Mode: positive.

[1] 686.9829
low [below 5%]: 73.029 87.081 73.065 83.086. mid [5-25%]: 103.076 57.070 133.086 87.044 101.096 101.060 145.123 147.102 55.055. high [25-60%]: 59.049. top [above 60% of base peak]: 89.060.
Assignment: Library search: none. No confident formula. Small ions: 147.102 C7H15O3+, 145.123 C8H17O2+, 133.086 C6H13O3+, 103.076 C5H11O2+, 101.096 C6H13O+, 101.060 C5H9O2+, 89.060 C4H9O2+, 87.044 C4H7O2+, 59.049 C3H7O+, 57.070 C4H9+, 55.055 C4H7+. Possible markers: 89.060 (polyethylene glycol unit). RT = 1202 s

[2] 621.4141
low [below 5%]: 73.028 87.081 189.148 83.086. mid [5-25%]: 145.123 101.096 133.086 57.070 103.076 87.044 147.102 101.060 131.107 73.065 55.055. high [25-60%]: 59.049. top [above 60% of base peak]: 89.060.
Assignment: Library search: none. Formula candidates: C32H62O9P+ 0.29. Small ions: 147.102 C7H15O3+, 145.123 C8H17O2+, 133.086 C6H13O3+, 103.076 C5H11O2+, 101.096 C6H13O+, 101.060 C5H9O2+, 89.060 C4H9O2+, 87.044 C4H7O2+, 73.065 C4H9O+, 59.049 C3H7O+, 57.070 C4H9+, 55.055 C4H7+. Possible markers: 89.060 (polyethylene glycol unit). RT = 1200 s

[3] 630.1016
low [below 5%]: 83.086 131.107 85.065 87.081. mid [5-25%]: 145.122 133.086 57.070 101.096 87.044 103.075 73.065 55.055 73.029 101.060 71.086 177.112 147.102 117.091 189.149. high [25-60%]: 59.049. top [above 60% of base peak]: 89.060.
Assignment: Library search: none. Formula candidates: C17H28NO24+ 0.31. Small ions: 147.102 C7H15O3+, 145.122 C8H17O2+, 133.086 C6H13O3+, 117.091 C6H13O2+, 103.075 C5H11O2+, 101.096 C6H13O+, 101.060 C5H9O2+, 89.060 C4H9O2+, 87.044 C4H7O2+, 73.065 C4H9O+, 73.029 C3H5O2+, 71.086 C5H11+, 59.049 C3H7O+, 57.070 C4H9+, 55.055 C4H7+. Possible markers: 133.086 (polyethylene glycol unit), 89.060 (polyethylene glycol unit). RT = 1187 s

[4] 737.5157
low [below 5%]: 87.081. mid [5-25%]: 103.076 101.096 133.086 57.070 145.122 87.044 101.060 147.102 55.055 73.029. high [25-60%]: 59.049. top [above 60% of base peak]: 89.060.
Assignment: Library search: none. Formula candidates: C37H73N2O12+ 0.09. Small ions: 145.122 C8H17O2+, 103.076 C5H11O2+, 101.096 C6H13O+, 101.060 C5H9O2+, 89.060 C4H9O2+, 87.044 C4H7O2+, 73.029 C3H5O2+, 59.049 C3H7O+, 57.070 C4H9+, 55.055 C4H7+. Possible markers: 89.060 (polyethylene glycol unit). RT = 1206 s

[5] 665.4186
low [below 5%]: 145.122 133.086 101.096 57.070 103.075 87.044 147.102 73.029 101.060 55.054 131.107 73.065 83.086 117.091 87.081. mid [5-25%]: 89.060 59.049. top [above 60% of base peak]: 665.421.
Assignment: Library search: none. Formula candidates: C37H62O8P+ 0.37. Small ions: 145.122 C8H17O2+, 133.086 C6H13O3+, 101.096 C6H13O+, 101.060 C5H9O2+, 89.060 C4H9O2+, 87.044 C4H7O2+, 73.029 C3H5O2+, 59.049 C3H7O+, 57.070 C4H9+, 55.054 C4H7+. Possible markers: 133.086 (polyethylene glycol unit), 89.060 (polyethylene glycol unit). RT = 1196 s

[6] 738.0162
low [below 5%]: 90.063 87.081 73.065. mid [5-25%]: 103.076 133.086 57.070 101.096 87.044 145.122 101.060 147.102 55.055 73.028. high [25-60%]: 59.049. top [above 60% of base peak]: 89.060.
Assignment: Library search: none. No confident formula. Small ions: 145.122 C8H17O2+, 133.086 C6H13O3+, 103.076 C5H11O2+, 101.096 C6H13O+, 101.060 C5H9O2+, 89.060 C4H9O2+, 87.044 C4H7O2+, 73.028 C3H5O2+, 59.049 C3H7O+, 57.070 C4H9+, 55.055 C4H7+. Possible markers: 133.086 (polyethylene glycol unit), 89.060 (polyethylene glycol unit). RT = 1208 s

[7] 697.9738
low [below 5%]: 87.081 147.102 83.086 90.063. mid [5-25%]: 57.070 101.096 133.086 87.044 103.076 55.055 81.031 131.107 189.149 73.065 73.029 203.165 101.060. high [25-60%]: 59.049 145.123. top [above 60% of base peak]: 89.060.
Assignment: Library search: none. No confident formula. Small ions: 145.123 C8H17O2+, 133.086 C6H13O3+, 131.107 C7H15O2+, 103.076 C5H11O2+, 101.096 C6H13O+, 101.060 C5H9O2+, 89.060 C4H9O2+, 87.044 C4H7O2+, 73.065 C4H9O+, 73.029 C3H5O2+, 59.049 C3H7O+, 57.070 C4H9+, 55.055 C4H7+. Possible markers: 133.086 (polyethylene glycol unit), 89.060 (polyethylene glycol unit). RT = 1202 s

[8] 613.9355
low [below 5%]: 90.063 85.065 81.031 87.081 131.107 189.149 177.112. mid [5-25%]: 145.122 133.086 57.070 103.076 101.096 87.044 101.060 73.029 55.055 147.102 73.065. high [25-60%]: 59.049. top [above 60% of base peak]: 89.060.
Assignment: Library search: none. No confident formula. Small ions: 133.086 C6H13O3+, 103.076 C5H11O2+, 101.096 C6H13O+, 101.060 C5H9O2+, 89.060 C4H9O2+, 87.044 C4H7O2+, 73.065 C4H9O+, 73.029 C3H5O2+, 59.049 C3H7O+, 57.070 C4H9+, 55.055 C4H7+. Possible markers: 133.086 (polyethylene glycol unit), 89.060 (polyethylene glycol unit). RT = 1197 s

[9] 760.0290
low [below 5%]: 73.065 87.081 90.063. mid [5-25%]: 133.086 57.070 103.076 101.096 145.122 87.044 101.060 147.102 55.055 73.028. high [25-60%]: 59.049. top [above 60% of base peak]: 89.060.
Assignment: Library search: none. No confident formula. Small ions: 133.086 C6H13O3+, 103.076 C5H11O2+, 101.096 C6H13O+, 101.060 C5H9O2+, 89.060 C4H9O2+, 87.044 C4H7O2+, 73.028 C3H5O2+, 59.049 C3H7O+, 57.070 C4H9+, 55.055 C4H7+. Possible markers: 133.086 (polyethylene glycol unit), 89.060 (polyethylene glycol unit). RT = 1203 s

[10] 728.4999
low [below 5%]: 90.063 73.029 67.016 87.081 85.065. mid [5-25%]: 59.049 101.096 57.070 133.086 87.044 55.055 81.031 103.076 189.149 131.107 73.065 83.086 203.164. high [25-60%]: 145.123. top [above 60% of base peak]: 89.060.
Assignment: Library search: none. No confident formula. Small ions: 145.123 C8H17O2+, 133.086 C6H13O3+, 131.107 C7H15O2+, 103.076 C5H11O2+, 101.096 C6H13O+, 89.060 C4H9O2+, 87.044 C4H7O2+, 83.086 C6H11+, 73.065 C4H9O+, 59.049 C3H7O+, 57.070 C4H9+, 55.055 C4H7+. Possible markers: 89.060 (polyethylene glycol unit). RT = 1199 s

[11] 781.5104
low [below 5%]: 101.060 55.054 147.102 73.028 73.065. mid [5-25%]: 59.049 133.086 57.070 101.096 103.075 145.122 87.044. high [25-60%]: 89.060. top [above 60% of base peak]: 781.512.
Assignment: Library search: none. No confident formula. Small ions: 103.075 C5H11O2+, 101.096 C6H13O+, 101.060 C5H9O2+, 89.060 C4H9O2+, 87.044 C4H7O2+, 59.049 C3H7O+, 57.070 C4H9+, 55.054 C4H7+. Possible markers: 89.060 (polyethylene glycol unit). RT = 1205 s

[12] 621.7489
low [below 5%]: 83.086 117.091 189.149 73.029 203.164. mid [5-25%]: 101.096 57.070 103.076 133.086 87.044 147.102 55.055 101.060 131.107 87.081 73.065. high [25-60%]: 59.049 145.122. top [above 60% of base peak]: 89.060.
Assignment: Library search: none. No confident formula. Small ions: 133.086 C6H13O3+, 103.076 C5H11O2+, 101.096 C6H13O+, 101.060 C5H9O2+, 89.060 C4H9O2+, 87.081 C5H11O+, 87.044 C4H7O2+, 73.065 C4H9O+, 59.049 C3H7O+, 57.070 C4H9+, 55.055 C4H7+. Possible markers: 89.060 (polyethylene glycol unit). RT = 1197 s

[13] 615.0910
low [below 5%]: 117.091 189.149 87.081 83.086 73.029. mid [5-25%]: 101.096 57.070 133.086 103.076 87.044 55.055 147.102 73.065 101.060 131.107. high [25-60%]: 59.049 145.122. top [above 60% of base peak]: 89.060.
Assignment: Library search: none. Formula candidates: C17H27O24+ 0.16; C28H24O14P+ 0.09. Small ions: 133.086 C6H13O3+, 131.107 C7H15O2+, 103.076 C5H11O2+, 101.096 C6H13O+, 101.060 C5H9O2+, 89.060 C4H9O2+, 87.044 C4H7O2+, 73.065 C4H9O+, 59.049 C3H7O+, 57.070 C4H9+, 55.055 C4H7+. Possible markers: 133.086 (polyethylene glycol unit), 89.060 (polyethylene glycol unit). RT = 1187 s

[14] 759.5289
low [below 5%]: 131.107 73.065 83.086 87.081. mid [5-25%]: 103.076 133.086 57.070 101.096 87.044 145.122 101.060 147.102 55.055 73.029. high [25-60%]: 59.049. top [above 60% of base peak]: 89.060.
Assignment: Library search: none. Formula candidates: C40H76N2O9P+ 0.15. Small ions: 133.086 C6H13O3+, 103.076 C5H11O2+, 101.096 C6H13O+, 101.060 C5H9O2+, 89.060 C4H9O2+, 87.044 C4H7O2+, 73.029 C3H5O2+, 59.049 C3H7O+, 57.070 C4H9+, 55.055 C4H7+. Possible markers: 133.086 (polyethylene glycol unit), 89.060 (polyethylene glycol unit). RT = 1203 s

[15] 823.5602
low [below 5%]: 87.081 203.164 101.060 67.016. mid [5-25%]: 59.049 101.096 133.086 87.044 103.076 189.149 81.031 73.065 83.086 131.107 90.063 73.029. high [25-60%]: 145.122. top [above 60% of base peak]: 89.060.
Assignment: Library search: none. No confident formula. Small ions: 145.122 C8H17O2+, 133.086 C6H13O3+, 131.107 C7H15O2+, 103.076 C5H11O2+, 101.096 C6H13O+, 89.060 C4H9O2+, 87.044 C4H7O2+, 83.086 C6H11+, 73.065 C4H9O+, 73.029 C3H5O2+, 59.049 C3H7O+. Possible markers: 89.060 (polyethylene glycol unit). RT = 1201 s

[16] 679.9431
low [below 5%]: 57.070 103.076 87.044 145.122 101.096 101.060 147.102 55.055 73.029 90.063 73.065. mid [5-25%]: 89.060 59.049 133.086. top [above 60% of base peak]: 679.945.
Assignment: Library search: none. No confident formula. Small ions: 147.102 C7H15O3+, 133.086 C6H13O3+, 103.076 C5H11O2+, 101.096 C6H13O+, 101.060 C5H9O2+, 89.060 C4H9O2+, 87.044 C4H7O2+, 73.029 C3H5O2+, 59.049 C3H7O+, 57.070 C4H9+, 55.055 C4H7+. Possible markers: 133.086 (polyethylene glycol unit), 89.060 (polyethylene glycol unit). RT = 1195 s

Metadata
Acquired on: Q Exactive HF
Preparation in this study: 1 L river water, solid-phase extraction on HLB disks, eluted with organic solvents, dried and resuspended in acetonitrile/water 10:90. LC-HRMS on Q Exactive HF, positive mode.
Method: LC-HRMS Q Exactive HF, positive mode
Setting: river, Luxembourg monitoring
Material: river surface water
Extract: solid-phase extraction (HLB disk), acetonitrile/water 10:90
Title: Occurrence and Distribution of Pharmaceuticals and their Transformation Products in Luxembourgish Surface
